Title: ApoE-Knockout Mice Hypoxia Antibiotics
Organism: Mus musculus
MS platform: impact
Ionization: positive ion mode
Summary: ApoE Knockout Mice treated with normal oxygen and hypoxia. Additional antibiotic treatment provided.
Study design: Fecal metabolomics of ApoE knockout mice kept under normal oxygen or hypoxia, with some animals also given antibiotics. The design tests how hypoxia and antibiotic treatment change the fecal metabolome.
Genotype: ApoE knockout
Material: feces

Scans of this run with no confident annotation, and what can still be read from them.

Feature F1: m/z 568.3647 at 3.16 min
109.060 5
121.102 5 C9H13+
137.098 7
165.092 100 C10H13O2+
165.135 8
166.097 17
173.133 7 C13H17+
184.074 24
189.129 10 C13H17O+
221.152 5 C14H21O2+
229.156 5
234.174 5
293.050 6
447.181 6
Interpretation: Best ion formula, uncertain: C31H54NO6S+. Confidence 0.56.

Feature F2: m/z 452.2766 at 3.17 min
86.095 13
104.106 71 C5H14NO+
107.085 7 C8H11+
121.101 8 C9H13+
125.001 28 C2H6O4P+
155.014 12
181.025 16 C5H10O5P+
184.074 100 C5H15NO4P+
185.077 7
215.175 8
280.264 11 C18H34NO+
281.260 7
311.258 42 C19H35O3+
312.259 7
Interpretation: Best ion formula, uncertain: C21H43NO7P+. Confidence 0.82.

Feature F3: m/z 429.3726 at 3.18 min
109.102 3
135.080 4
137.097 13 C9H13O+
163.076 5 C10H11O2+
165.092 100 C10H13O2+
166.096 12
167.098 4
205.121 6 C13H17O2+
Interpretation: Likely formula C29H48O2 ([M+H]+, ion C29H49O2+). Likely class: Prenol lipids. Confidence 0.84.
Chance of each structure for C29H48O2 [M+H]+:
- 19% Cc1c(C)c2c(c(C)c1O)CCC(C)(C=CCC(C)CCCC(C)CCCC(C)C)O2
- 5% Cc1c(C)c2c(c(C)c1O)CCC(C)(CCCC(C)CCCC(C)CCC1CC1C)O2
- 4% C=C(C)C(CCC(C)CCCC(C)C)CCC1(C)CCc2c(C)c(O)c(C)c(C)c2O1
- 3% CCCCCCCCCCCCCC=CCC1(C)CCc2c(C)c(O)c(C)c(C)c2O1
- 69% none of these

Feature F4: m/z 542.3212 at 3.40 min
104.107 31 C5H14NO+
125.000 6
146.982 18 C2H5NaO4P+
184.074 100
185.078 4
337.274 11
483.248 59 C23H41NaO7P+ (loss of C3H9N)
484.250 14
485.253 4
526.326 4
542.321 6 C26H50NNaO7P+ precursor
Interpretation: Best ion formula, uncertain: C26H50NNaO7P+. Confidence 0.87.

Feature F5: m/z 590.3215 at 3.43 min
104.105 37
109.101 9 C8H13+
146.983 22 C2H5NaO4P+
147.983 7
149.136 7
184.077 12
203.177 7
395.291 9
408.258 7
487.219 8 C25H37NaO6P+
531.249 100 C27H41NaO7P+ (loss of C3H9N)
532.249 42
533.255 16
590.314 17
Interpretation: Tentatively the lipid LPC 22:6 (C30H50NO7P, [M+Na]+). Confidence 0.59.

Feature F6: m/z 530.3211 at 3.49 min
86.097 11 C5H12N+
87.099 7
104.106 41 C5H14NO+
109.100 7
135.118 8
146.981 35 C2H5NaO4P+
163.016 7
164.991 7
184.072 28
201.069 11
325.272 11
326.275 7
471.249 100 C22H41NaO7P+ (loss of C3H9N)
472.250 27
Interpretation: Probably LPC 17:1, C25H50NO7P, as [M+Na]+. Confidence 0.84.

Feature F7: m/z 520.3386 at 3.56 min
86.095 3
104.106 27 C5H14NO+
105.110 4
125.001 9 C2H6O4P+
146.982 17
184.074 100 C5H15NO4P+
185.077 6
313.273 13 C19H37O3+
314.278 3
459.246 44
460.252 14
461.255 6
518.321 3
520.336 11 C26H51NO7P+ precursor
Interpretation: Tentatively the lipid LPC 18:2 (C26H50NO7P, [M+H]+). Confidence 0.54.

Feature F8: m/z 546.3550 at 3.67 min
86.095 5
104.106 15 C5H14NO+
125.000 6 C2H6O4P+
146.982 18
164.993 3
184.074 100
185.076 12
339.289 18 C21H39O3+
340.292 5
485.262 5
486.268 3
528.339 4
544.332 4
Interpretation: Probably LPC 20:3, C28H52NO7P, as [M+H]+. A better scan would help confirm this. Confidence 0.71.

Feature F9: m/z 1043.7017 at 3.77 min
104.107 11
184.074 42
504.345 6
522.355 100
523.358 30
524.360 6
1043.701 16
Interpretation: The ion is C52H105N2O14P2+. Some main peaks are unassigned, so the spectrum may be mixed.

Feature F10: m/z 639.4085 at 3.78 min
104.107 5
107.087 7
111.120 4
153.095 5
165.092 100 C10H13O2+
166.094 17
175.078 4
184.072 10
193.079 3
262.942 5
268.001 4
271.173 3
390.300 4
522.350 5
Interpretation: Likely formula C35H58O10 ([M+H]+, ion C35H59O10+). A better scan would help confirm this. Confidence 0.83.

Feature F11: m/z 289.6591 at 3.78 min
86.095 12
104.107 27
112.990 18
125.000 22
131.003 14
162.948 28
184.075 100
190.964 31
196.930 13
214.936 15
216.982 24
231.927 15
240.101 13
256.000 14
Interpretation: Small ions: 86.095 C5H12N+.

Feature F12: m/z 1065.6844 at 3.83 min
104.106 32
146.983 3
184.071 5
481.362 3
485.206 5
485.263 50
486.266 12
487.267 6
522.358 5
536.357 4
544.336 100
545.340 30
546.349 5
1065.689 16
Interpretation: The ion is C52H104N2NaO14P2+. Some main peaks are unassigned, so the spectrum may be mixed.

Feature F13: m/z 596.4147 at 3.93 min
133.102 15 C10H13+
135.117 14 C10H15+
141.019 39 C6H5O4+
179.182 15
187.147 17 C14H19+
201.165 16 C15H21+
229.195 15 C17H25+
241.196 28 C18H25+
257.226 18 C19H29+
259.203 14
367.336 100 C27H43+
368.337 31
385.346 68 C27H45O+
386.350 21
Interpretation: Likely formula C33H54O8 ([M+NH4]+, ion C33H58NO8+). Confidence 0.81.

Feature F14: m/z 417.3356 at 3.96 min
95.082 26
97.064 22 C6H9O+
107.085 28 C8H11+
133.100 34 C10H13+
149.097 24
149.135 21
159.117 24 C12H15+
171.120 25
177.128 100 C12H17O+
191.145 23 C13H19O+
203.182 21
283.204 20
381.314 23 C27H41O+ (loss of 2 H2O)
399.323 40 C27H43O2+ (loss of H2O)
Interpretation: Likely formula C27H44O3 ([M+H]+, ion C27H45O3+). Likely class: Steroids and steroid derivatives. Confidence 0.74.
Chance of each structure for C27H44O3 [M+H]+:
- 30% 7alpha,26-dihydroxycholest-4-en-3-one, CC(CO)CCCC(C)C1CCC2C3C(O)CC4=CC(=O)CCC4(C)C3CCC12C
- 3% 7alpha,24-dihydroxycholest-4-en-3-one, CC(C)C(O)CCC(C)C1CCC2C3C(O)CC4=CC(=O)CCC4(C)C3CCC12C
- 67% none of these

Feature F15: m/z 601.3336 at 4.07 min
95.083 5
98.984 6 H4O4P+
111.116 4 C8H15+
123.114 4
139.077 4 C8H11O2+
155.011 25 C3H8O5P+
173.020 8 C3H10O6P+
199.018 5
261.042 5
313.155 4 C16H26O4P+
317.060 7
335.073 6 C9H20O11P+
341.305 100 C21H41O3+
342.309 29
Interpretation: Probably LPI 18:0, C27H53O12P, as [M+H]+. Confidence 0.76.

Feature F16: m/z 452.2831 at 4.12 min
91.056 14
95.083 31
105.072 14 C5H13S+
107.084 28
120.010 76 C3H6NO2S+
120.995 28 C3H5O3S+
121.101 43 C9H13+
133.105 15 C7H17S+
135.114 15
138.021 74 C3H8NO3S+
162.023 100 C5H8NO3S+
163.028 20
164.021 19
203.178 16 C15H23+
Interpretation: [M+H]+ of C25H41NO4S; best candidate, uncertain: CC(=O)NC(CS(=O)CC=C(C)CCC=C(C)CCC=C(C)CCC=C(C)C)C(=O)O. Confidence 0.52.
Chance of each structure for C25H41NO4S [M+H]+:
- 52% CC(=O)NC(CS(=O)CC=C(C)CCC=C(C)CCC=C(C)CCC=C(C)C)C(=O)O
- 48% none of these

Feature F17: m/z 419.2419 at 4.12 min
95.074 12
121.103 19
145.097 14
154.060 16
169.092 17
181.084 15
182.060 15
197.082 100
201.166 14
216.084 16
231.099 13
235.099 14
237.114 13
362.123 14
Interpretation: The ion is C24H35O6+. A better scan would help confirm this.

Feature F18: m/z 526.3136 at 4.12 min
81.068 3
98.984 9 H4O4P+
155.011 10 C3H8O5P+
173.021 10 C3H10O6P+
184.074 100
185.077 8
267.266 4
341.246 4
341.305 67 C21H41O3+
342.306 9
354.302 8 C21H40NO3+
Interpretation: Tentatively the lipid LPS 18:0 (C24H48NO9P, [M+H]+). Confidence 0.56.

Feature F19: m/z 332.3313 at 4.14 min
91.053 99 C7H7+
92.057 15
105.026 5
119.082 5
121.059 5
123.079 5
127.009 5
149.064 5
240.268 100 C16H34N+ (loss of C7H8)
241.270 25
242.276 8
243.966 5
277.095 5
332.330 67 C23H42N+ precursor
Interpretation: The ion is C23H42N+. Likely class: Benzene and substituted derivatives. A better scan would help confirm this. Confidence 0.96.

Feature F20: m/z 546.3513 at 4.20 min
104.103 4
111.118 4 C8H15+
146.983 100 C2H5NaO4P+
164.995 6
184.074 5
207.997 4 C3H8NNaO6P+
339.303 5
341.305 88 C21H41O3+
342.308 22
343.299 7
461.263 8 C21H43NaO7P+ (loss of C5H11N)
487.278 53 C23H45NaO7P+ (loss of C3H9N)
488.282 22
546.353 21 C26H54NNaO7P+ precursor
Interpretation: Probably LPC 18:0, C26H54NO7P, as [M+Na]+. Confidence 0.75.

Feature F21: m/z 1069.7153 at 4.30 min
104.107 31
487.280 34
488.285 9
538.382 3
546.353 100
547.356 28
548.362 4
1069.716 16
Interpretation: The ion is C52H108N2NaO14P2+. Some main peaks are unassigned, so the spectrum may be mixed.

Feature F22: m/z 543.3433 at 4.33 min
104.106 28 C5H14NO+
146.982 19
341.305 18 C21H41O3+
487.279 100 C20H44N2O9P+ (loss of C4H8)
488.281 11
Interpretation: Probably LPS 18:0, C24H48NO9P, as [M+NH4]+. This ion alone may not settle the call. Confidence 0.70.

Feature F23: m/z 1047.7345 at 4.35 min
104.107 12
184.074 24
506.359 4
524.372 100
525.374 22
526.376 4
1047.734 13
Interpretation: The ion is C52H109N2O14P2+. Some main peaks are unassigned, so the spectrum may be mixed.

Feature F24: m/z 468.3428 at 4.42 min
89.061 16
90.066 10
98.985 10 H4O4P+
124.937 10
133.088 18
136.015 13
155.010 16 C3H8O5P+
156.964 25
195.126 10
283.176 16
294.315 100 C20H40N+
295.319 26
312.330 28
437.206 27
Interpretation: Best ion formula, uncertain: C23H51NO6P+. Confidence 0.59.

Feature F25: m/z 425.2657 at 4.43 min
95.084 7
109.101 4
111.118 4
113.000 100 CH6O4P+
114.002 4
123.116 4
131.009 6
169.026 75 C4H10O5P+
187.036 10 C4H12O6P+
239.233 4
255.184 4
257.246 8 C16H33O2+
313.273 63 C19H37O3+
314.275 12
Interpretation: Tentatively CCCCCCCCCCCCCCCC(=O)OCC(O)COP(=O)(O)OC or a related isomer (C20H41O7P, [M+H]+). Confidence 0.59.
Chance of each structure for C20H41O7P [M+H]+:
- 59% CCCCCCCCCCCCCCCC(=O)OCC(O)COP(=O)(O)OC
- 5% CCCCCCCCCCCCCCCC(=O)OC(CO)COP(=O)(O)OC (in silico)
- 36% none of these

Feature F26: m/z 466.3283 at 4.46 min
81.072 6
89.060 8
133.089 7
135.117 6 C10H15+
149.027 6
155.011 12 C3H8O5P+
156.964 6
294.314 100 C20H40N+
295.288 7
295.320 26
312.325 25 C20H42NO+
313.326 5
392.290 6 C20H43NO4P+ (loss of C3H6O2)
437.208 12
Interpretation: Probably LPE O-18:1, C23H48NO6P, as [M+H]+. Confidence 0.76.

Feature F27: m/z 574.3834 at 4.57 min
104.106 34 C5H14NO+
106.109 7
146.959 8
146.982 21 C2H5NaO4P+
147.986 10
369.332 20
370.332 8 C22H44NO3+
471.274 7
513.296 11
514.299 7
515.311 100 C25H49NaO7P+ (loss of C3H9N)
516.315 23
517.317 12
574.377 16 C28H58NNaO7P+ precursor
Interpretation: Likely formula C28H58NO7P ([M+Na]+, ion C28H58NNaO7P+). Likely class: Glycerophospholipids. Confidence 0.92.

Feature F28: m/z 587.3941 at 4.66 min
99.994 5
102.999 6
137.022 5 C7H5O3+
149.096 7 C10H13O+
165.091 100 C10H13O2+
166.096 13
179.019 7 C5H7O7+
189.033 6
192.888 6
202.100 6
205.118 5
211.110 6 C15H15O+
507.218 6
558.018 11
Interpretation: Best ion formula, uncertain: C35H55O7+. Confidence 0.76.

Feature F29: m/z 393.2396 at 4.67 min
79.039 5 C2H7O3+
81.069 12 C6H9+
85.101 5 C6H13+
93.071 6 C7H9+
95.084 18
98.984 100 H4O4P+
149.024 15 C8H5O3+
151.030 5
154.956 5
155.010 94 C3H8O5P+
173.024 6
179.035 5
221.282 6
333.048 6
Interpretation: The ion is C19H38O6P+. Likely class: Glycerophospholipids. Confidence 0.99.
